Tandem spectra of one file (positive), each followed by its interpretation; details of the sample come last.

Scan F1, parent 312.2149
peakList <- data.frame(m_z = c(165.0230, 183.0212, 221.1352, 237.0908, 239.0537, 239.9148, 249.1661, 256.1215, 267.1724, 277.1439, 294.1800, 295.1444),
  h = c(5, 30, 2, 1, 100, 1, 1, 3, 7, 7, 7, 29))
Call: The ion is C17H30NO4+. This scan alone may not settle the call. Some main peaks are unassigned, so the spectrum may be mixed. Retention 619 s.

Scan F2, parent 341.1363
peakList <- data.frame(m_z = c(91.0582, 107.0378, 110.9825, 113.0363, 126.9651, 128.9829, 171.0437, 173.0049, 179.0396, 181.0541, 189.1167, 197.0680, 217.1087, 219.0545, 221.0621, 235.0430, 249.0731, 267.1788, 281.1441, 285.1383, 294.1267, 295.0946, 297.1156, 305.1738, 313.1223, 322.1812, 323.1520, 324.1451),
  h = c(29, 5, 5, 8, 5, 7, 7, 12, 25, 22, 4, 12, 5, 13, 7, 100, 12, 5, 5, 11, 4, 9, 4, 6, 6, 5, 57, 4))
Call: The ion is C20H21O5+. This scan alone may not settle the call. Some main peaks are unassigned, so the spectrum may be mixed. Retention 620 s.

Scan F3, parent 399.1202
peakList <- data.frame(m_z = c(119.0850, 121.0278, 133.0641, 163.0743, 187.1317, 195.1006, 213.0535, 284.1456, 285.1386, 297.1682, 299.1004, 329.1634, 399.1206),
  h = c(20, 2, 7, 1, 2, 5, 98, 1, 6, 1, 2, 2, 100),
  assignment = c("C9H11+", NA, "C9H9O+", NA, NA, NA, "C13H9O3+ loss of C12H10O2", NA, NA, NA, NA, NA, "C25H19O5+ (precursor)"))
Call: Tentative composition C25H19O5+. Likely class: Benzene and substituted derivatives. Confidence 0.66. Retention 623 s.
Possible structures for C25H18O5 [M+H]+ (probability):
- bis[4-(4-hydroxyphenoxy)phenyl]methanone, O=C(c1ccc(Oc2ccc(O)cc2)cc1)c1ccc(Oc2ccc(O)cc2)cc1 (0.24)
- bis[4-hydroxy-2-(4-hydroxyphenyl)phenyl]methanone, O=C(c1ccc(O)cc1-c1ccc(O)cc1)c1ccc(O)cc1-c1ccc(O)cc1 (0.09)
- bis[4-(3-hydroxyphenoxy)phenyl]methanone, O=C(c1ccc(Oc2cccc(O)c2)cc1)c1ccc(Oc2cccc(O)c2)cc1 (0.07)
- bis[4-(2-hydroxyphenoxy)phenyl]methanone, O=C(c1ccc(Oc2ccccc2O)cc1)c1ccc(Oc2ccccc2O)cc1 (0.05)
- bis[3-hydroxy-2-(4-hydroxyphenyl)phenyl]methanone, O=C(c1cccc(O)c1-c1ccc(O)cc1)c1cccc(O)c1-c1ccc(O)cc1 (0.04)
- not listed (0.51)

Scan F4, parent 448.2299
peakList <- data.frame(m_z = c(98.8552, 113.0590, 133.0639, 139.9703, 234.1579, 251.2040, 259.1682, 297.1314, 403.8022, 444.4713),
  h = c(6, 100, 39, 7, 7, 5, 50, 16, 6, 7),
  assignment = c(NA, "C6H9O2+", "C9H9O+", NA, NA, NA, "C17H23O2+ loss of C7H11NO5", "C15H21O6+ loss of C9H13NO", NA, NA))
Call: Tentative composition C24H34NO7+. This ion alone may not settle the call. Confidence 0.53. Retention 624 s.

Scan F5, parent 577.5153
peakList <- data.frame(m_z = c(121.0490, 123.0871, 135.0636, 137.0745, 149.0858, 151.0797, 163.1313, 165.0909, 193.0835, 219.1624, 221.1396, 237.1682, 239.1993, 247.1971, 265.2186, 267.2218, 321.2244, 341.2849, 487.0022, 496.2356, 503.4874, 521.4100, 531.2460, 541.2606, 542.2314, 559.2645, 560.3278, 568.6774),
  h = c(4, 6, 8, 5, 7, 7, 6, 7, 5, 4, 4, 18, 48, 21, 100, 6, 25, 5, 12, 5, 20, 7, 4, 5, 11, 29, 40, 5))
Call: The ion is C37H69O4+. This scan alone may not settle the call. Retention 626 s.

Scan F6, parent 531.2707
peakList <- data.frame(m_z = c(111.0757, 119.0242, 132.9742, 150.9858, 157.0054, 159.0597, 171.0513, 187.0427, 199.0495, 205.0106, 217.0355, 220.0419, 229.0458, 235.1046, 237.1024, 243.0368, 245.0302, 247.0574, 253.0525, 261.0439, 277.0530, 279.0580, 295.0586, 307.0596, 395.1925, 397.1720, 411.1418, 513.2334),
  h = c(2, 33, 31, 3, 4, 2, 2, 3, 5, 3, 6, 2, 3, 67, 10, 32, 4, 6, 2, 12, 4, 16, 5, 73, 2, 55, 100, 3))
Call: Tentative composition C33H39O6+. This ion alone may not settle the call. Some main peaks are unassigned, so the spectrum may be mixed. Retention 632 s.

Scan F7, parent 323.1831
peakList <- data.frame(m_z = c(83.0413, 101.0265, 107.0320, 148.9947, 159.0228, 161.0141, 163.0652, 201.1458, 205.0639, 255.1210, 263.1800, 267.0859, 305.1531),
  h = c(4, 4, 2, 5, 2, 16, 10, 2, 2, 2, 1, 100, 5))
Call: Tentative composition C18H27O5+. This scan alone may not settle the call. Some main peaks are unassigned, so the spectrum may be mixed. Retention 637 s.

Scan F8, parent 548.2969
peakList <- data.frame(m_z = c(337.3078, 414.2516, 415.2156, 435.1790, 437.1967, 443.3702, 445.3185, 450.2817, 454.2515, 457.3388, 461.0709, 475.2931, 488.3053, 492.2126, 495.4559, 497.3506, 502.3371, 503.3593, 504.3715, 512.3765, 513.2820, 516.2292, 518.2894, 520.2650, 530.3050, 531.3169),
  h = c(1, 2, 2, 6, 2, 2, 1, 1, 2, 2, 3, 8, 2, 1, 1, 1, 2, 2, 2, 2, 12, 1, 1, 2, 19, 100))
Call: Tentative composition C33H42NO6+. This scan alone may not settle the call. Some main peaks are unassigned, so the spectrum may be mixed. Retention 641 s.

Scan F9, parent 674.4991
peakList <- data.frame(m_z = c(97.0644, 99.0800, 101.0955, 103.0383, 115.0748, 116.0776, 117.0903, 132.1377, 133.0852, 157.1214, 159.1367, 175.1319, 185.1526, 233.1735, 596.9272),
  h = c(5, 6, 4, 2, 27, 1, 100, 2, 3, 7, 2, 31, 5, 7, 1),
  assignment = c("C6H9O+", "C6H11O+", NA, NA, "C6H11O2+", NA, "C6H13O2+", NA, NA, "C9H17O2+", NA, "C9H19O3+", "C11H21O2+", "C12H25O4+", NA))
Call: [M+NH4]+ of C33H68O12, probably PPG (11), CC(O)COC(C)COC(C)COC(C)COC(C)COC(C)COC(C)COC(C)COC(C)COC(C)COC(C)CO. Likely class: Organooxygen compounds. Confidence 0.71. Retention 652 s.
Possible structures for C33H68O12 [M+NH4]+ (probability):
- PPG (11), CC(O)COC(C)COC(C)COC(C)COC(C)COC(C)COC(C)COC(C)COC(C)COC(C)COC(C)CO (0.71)
- not listed (0.29)

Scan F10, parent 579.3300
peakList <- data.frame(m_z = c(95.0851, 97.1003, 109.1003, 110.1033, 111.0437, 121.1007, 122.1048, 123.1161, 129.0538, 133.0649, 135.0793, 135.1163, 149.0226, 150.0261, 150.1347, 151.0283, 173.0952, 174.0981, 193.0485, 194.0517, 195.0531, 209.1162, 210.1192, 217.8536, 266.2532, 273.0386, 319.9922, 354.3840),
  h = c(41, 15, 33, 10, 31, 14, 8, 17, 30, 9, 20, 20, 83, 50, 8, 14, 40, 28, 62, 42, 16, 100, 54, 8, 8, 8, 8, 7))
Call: By mass alone: 135.1163 C10H15+, 129.0538 C6H9O3+, 123.1161 C9H15+, 121.1007 C9H13+, 111.0437 C6H7O2+, 109.1003 C8H13+, 97.1003 C7H13+, 95.0851 C7H11+. No formula scored well. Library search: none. Retention 657 s.

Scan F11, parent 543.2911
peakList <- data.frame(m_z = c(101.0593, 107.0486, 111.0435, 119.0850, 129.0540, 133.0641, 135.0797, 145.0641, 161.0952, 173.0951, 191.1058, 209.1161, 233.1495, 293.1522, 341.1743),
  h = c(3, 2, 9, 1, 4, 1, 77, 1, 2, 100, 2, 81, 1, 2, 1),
  assignment = c(NA, NA, "C6H7O2+", NA, "C6H9O3+", NA, "C9H11O+", NA, NA, "C12H13O+", NA, "C12H17O3+", NA, NA, NA))
Call: Tentative composition C31H43O8+. Confidence 0.70. Retention 660 s.

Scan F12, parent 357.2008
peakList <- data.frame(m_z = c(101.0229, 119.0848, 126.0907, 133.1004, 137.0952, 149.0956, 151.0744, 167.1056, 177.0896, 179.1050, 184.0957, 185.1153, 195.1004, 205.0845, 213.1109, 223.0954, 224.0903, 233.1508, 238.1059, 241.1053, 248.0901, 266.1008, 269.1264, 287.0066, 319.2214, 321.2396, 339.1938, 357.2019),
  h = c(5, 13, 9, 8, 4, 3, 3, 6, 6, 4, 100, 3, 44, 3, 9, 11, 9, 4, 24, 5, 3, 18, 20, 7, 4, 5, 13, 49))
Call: Tentative formulas, best first: C17H29N2O6+ (score 0.52, explains 76%). The first would be C17H28N2O6 as [M+H]+. If C17H29N2O6+: peaks explained: 269.1264 C16H17N2O2+, 241.1053 C12H17O5+, 238.1059 C12H16NO4+, 224.0903 C11H14NO4+, 223.0954 C12H15O4+, 213.1109 C11H17O4+, 195.1004 C11H15O3+, 184.0957 C9H14NO3+, 179.1050 C11H15O2+, 177.0896 C11H13O2+, 167.1056 C10H15O2+, 133.1004 C10H13+, 126.0907 C7H12NO+, 119.0848 C9H11+, 101.0229 C4H5O3+. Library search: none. Retention 669 s.

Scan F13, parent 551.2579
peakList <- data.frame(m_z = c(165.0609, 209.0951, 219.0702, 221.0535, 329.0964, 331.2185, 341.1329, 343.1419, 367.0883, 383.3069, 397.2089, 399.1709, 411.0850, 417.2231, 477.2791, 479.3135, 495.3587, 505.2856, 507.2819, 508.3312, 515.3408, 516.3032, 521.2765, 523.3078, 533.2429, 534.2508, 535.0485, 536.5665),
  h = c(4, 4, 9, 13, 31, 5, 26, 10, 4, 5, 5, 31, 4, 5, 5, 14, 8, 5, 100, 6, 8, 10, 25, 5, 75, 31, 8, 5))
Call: Tentative composition C30H40NaO8+. Retention 678 s.

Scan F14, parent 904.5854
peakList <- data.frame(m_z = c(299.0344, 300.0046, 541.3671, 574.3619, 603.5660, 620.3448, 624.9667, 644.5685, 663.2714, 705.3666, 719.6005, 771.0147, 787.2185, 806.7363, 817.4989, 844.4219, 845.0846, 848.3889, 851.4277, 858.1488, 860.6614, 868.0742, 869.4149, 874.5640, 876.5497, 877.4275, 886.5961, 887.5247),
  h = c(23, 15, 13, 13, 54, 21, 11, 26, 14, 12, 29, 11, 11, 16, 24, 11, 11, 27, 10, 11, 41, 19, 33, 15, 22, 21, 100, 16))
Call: Tentative composition C47H87NO13P+. This scan alone may not settle the call. Retention 679 s.

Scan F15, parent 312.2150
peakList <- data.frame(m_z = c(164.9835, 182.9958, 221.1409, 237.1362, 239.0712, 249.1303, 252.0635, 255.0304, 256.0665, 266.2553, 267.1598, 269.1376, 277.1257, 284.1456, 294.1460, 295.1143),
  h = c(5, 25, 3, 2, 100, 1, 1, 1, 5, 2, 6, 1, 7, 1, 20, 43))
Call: Tentative composition C17H30NO4+. This scan alone may not settle the call. Some main peaks are unassigned, so the spectrum may be mixed. Retention 685 s.

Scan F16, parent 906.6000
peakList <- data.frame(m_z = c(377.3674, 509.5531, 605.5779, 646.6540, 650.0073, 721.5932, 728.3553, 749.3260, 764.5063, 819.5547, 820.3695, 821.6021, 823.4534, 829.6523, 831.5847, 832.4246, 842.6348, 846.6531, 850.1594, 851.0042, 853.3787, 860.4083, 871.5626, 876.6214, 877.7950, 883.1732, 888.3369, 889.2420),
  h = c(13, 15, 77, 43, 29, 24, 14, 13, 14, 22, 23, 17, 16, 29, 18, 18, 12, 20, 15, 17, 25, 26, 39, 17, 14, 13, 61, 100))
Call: Tentative composition C47H89NO13P+. Retention 687 s.

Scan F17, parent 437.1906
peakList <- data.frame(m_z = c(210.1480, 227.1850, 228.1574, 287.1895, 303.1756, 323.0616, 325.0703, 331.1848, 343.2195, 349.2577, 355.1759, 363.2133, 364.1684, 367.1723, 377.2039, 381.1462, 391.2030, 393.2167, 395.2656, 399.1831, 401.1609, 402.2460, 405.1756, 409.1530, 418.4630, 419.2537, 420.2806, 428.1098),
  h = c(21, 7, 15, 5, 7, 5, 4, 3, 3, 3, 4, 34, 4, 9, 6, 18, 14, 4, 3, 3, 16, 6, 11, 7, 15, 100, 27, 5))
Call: Tentative composition C24H30NaO6+. This scan alone may not settle the call. Retention 696 s.

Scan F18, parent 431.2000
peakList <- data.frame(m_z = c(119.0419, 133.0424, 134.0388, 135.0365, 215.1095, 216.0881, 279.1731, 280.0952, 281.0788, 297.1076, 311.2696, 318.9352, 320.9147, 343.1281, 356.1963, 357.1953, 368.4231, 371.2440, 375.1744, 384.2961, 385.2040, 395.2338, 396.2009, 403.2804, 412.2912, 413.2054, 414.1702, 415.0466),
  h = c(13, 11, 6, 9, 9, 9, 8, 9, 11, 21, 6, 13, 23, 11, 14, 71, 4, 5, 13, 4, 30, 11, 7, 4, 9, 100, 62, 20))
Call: Tentative composition C22H32NaO7+. This scan alone may not settle the call. Some main peaks are unassigned, so the spectrum may be mixed. Retention 697 s.

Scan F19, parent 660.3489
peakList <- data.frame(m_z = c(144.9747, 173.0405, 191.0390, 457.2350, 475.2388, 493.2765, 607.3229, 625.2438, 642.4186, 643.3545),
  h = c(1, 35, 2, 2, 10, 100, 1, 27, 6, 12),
  assignment = c(NA, NA, NA, NA, NA, "C27H41O8+ loss of C12H9N", NA, NA, NA, NA))
Call: [M+NH4]+ of C39H46O8, probably CC(C)(c1ccc(OCC(O)CO)cc1)c1ccc(OCC(O)COc2ccc(C(C)(C)c3ccc(OCC4CO4)cc3)cc2)cc1. Likely class: Benzene and substituted derivatives. This scan alone may not settle the call. Confidence 0.72. Retention 698 s.
Possible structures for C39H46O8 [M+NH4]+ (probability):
- CC(C)(c1ccc(OCC(O)CO)cc1)c1ccc(OCC(O)COc2ccc(C(C)(C)c3ccc(OCC4CO4)cc3)cc2)cc1 (0.72)
- not listed (0.28)

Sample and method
Species: Homo sapiens
Acquired on: LTQ Orbitrap Velos
Preparation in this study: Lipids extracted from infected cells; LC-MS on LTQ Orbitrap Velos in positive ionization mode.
Treatment: mock infection
Time: 36 h post-infection
Material: cells
Strain: 2B4
Dose: MOI 5
Method: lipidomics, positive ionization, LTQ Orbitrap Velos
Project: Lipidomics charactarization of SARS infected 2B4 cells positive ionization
Tags: proteomics
